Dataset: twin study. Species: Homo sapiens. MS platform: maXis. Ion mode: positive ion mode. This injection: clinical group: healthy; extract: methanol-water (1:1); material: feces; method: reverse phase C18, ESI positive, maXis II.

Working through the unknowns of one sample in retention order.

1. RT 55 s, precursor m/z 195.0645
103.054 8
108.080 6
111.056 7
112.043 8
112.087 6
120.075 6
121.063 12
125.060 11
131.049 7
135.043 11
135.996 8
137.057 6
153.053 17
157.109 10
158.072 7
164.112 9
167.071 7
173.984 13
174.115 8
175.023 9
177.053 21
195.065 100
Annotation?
Mass differences fit H2O to 177.053, C2H2O to 153.053, C2H4O2 to 135.043, CH2O2 + H2O to 131.049. Small ions: 125.060 C7H9O2+, 103.054 C8H7+. Formula: undetermined. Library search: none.

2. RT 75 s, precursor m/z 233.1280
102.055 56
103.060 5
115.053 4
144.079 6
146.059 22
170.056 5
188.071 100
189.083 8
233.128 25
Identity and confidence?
Tentatively 2-(dimethylamino)-3-(1H-indol-3-yl)propanoic acid, CN(C)C(Cc1c[nH]c2ccccc12)C(=O)O (C13H16N2O2, [M+H]+). Likely class: Indoles and derivatives. This scan alone may not settle the call. (p = 0.66).
Chance of each structure for C13H16N2O2 [M+H]+: 2-(dimethylamino)-3-(1H-indol-3-yl)propanoic acid, CN(C)C(Cc1c[nH]c2ccccc12)C(=O)O, p=0.66; not listed, p=0.34
Fragment ions: 102.055 C4H8NO2+; 115.053 C9H7+; 146.059 C9H8NO+ loss of C4H9NO; 188.071 C11H10NO2+ loss of C2H7N; 233.128 C13H17N2O2+ (precursor)

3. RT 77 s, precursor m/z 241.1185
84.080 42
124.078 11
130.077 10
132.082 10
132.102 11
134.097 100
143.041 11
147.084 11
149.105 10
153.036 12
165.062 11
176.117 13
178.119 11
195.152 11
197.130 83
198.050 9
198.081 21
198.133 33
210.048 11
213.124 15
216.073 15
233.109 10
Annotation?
Tentative composition C11H17N2O4+.

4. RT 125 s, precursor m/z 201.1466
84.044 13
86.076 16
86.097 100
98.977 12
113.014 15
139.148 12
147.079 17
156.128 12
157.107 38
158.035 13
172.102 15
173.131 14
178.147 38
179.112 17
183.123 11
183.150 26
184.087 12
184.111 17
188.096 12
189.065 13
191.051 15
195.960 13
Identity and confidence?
Small ions: 139.148 C10H19+. Formula: undetermined. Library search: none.

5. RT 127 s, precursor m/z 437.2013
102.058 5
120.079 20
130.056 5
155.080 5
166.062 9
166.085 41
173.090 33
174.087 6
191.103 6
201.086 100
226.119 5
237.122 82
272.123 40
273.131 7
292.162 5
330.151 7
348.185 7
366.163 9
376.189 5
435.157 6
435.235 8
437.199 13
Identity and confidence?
C20H29N4O7+; most likely C20H28N4O7 as [M+H]+. No structure assigned. (p = 0.74).
Chance of each structure for C20H28N4O7 [M+H]+: CC(N)C(=O)NC(CCC(=O)O)C(=O)NC(C)C(=O)NC(Cc1ccccc1)C(=O)O (in silico), p=0.06; CC(NC(=O)C(N)CCC(=O)O)C(=O)NC(C)C(=O)NC(Cc1ccccc1)C(=O)O (in silico), p=0.04; not listed, p=0.90
Fragment ions: 120.079 C8H10N+; 174.087 C6H12N3O3+; 191.103 C7H15N2O4+; 201.086 C8H13N2O4+; 237.122 C12H17N2O3+; 272.123 C11H18N3O5+; 366.163 C17H24N3O6+ loss of C3H5NO; 437.199 C20H29N4O7+ (precursor)

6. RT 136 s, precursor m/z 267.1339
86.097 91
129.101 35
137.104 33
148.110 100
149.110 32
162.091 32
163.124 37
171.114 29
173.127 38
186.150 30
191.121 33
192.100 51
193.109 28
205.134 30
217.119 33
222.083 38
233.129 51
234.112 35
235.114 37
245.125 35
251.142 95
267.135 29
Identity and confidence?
Tentative composition C13H19N2O4+. This spectrum alone may not be enough to confirm it.

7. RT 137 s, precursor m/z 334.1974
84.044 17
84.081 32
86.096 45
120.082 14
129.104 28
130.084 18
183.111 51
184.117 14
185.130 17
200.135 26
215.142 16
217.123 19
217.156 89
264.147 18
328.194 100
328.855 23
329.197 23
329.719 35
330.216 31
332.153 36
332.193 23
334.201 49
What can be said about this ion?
Small ions: 86.096 C5H12N+, 84.081 C5H10N+, 84.044 C4H6NO+. Formula: undetermined. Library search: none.

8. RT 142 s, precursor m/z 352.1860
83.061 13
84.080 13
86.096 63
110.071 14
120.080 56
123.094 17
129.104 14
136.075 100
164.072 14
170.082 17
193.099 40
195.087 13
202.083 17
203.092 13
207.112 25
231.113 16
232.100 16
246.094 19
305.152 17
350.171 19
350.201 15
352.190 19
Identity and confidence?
Tentative composition C17H26N3O5+. (p = 0.56).
Chance of each structure for C17H25N3O5 [M+H]+: Gly-Tyr-Leu, CC(C)CC(NC(=O)C(Cc1ccc(O)cc1)NC(=O)CN)C(=O)O, p=0.21; Gly-Tyr-Ile, CCC(C)C(NC(=O)C(Cc1ccc(O)cc1)NC(=O)CN)C(=O)O, p=0.09; Tyr-Gly-Leu, CC(C)CC(NC(=O)CNC(=O)C(N)Cc1ccc(O)cc1)C(=O)O, p=0.06; Tyr-Gly-Ile, CCC(C)C(NC(=O)CNC(=O)C(N)Cc1ccc(O)cc1)C(=O)O, p=0.04; not listed, p=0.60
Fragment ions: 84.080 C5H10N+; 86.096 C5H12N+; 110.071 C5H8N3+; 120.080 C8H10N+; 136.075 C8H10NO+; 202.083 C7H12N3O4+; 203.092 C9H15O5+; 207.112 C11H15N2O2+; 231.113 C13H15N2O2+; 232.100 C16H12N2+•; 352.190 C17H26N3O5+ (precursor)

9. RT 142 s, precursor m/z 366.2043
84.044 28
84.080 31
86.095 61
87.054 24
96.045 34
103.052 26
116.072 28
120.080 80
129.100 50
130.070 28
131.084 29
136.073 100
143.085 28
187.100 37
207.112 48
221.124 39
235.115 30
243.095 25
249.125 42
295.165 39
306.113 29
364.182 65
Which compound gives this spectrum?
Small ions: 143.085 C11H11+, 120.080 C8H10N+, 84.080 C5H10N+, 84.044 C4H6NO+. Formula: undetermined. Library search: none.

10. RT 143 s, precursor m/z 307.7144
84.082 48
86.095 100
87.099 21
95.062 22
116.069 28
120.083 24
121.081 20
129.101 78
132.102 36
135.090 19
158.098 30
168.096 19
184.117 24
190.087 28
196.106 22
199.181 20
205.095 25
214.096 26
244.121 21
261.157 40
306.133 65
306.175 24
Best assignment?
Small ions: 86.095 C5H12N+. Formula: undetermined. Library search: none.

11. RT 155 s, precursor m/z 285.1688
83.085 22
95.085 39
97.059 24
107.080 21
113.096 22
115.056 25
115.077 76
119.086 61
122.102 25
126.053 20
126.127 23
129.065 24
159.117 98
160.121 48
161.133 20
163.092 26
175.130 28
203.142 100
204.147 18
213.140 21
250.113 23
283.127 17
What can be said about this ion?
C15H25O5+; most likely C15H24O5 as [M+H]+. No structure assigned. Some main peaks are unassigned, so the spectrum may be mixed.

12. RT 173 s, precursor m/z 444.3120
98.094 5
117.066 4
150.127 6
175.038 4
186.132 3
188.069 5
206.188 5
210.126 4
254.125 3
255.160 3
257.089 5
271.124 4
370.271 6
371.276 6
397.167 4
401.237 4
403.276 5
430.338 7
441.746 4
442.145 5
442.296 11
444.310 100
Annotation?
Small ions: 150.127 C10H16N+. Formula: undetermined. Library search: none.

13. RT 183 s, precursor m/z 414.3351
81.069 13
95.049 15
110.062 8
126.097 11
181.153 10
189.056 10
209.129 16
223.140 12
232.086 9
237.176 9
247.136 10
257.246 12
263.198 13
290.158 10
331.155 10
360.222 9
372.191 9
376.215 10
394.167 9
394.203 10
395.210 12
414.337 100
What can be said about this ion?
Tentative composition C27H44NO2+. This scan alone may not settle the call.

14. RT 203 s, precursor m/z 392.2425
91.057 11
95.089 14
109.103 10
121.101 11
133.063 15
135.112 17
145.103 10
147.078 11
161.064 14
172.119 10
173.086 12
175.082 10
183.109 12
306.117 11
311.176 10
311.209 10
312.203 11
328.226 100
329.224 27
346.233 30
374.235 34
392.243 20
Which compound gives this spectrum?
The ion is C22H34NO5+.

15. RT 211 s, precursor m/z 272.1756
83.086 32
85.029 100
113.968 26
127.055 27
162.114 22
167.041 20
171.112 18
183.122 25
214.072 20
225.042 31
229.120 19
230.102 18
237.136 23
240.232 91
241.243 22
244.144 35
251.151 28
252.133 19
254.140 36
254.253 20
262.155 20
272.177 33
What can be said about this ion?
Mass differences fit C2H4 to 244.144. Small ions: 83.086 C6H11+. Formula: undetermined. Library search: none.
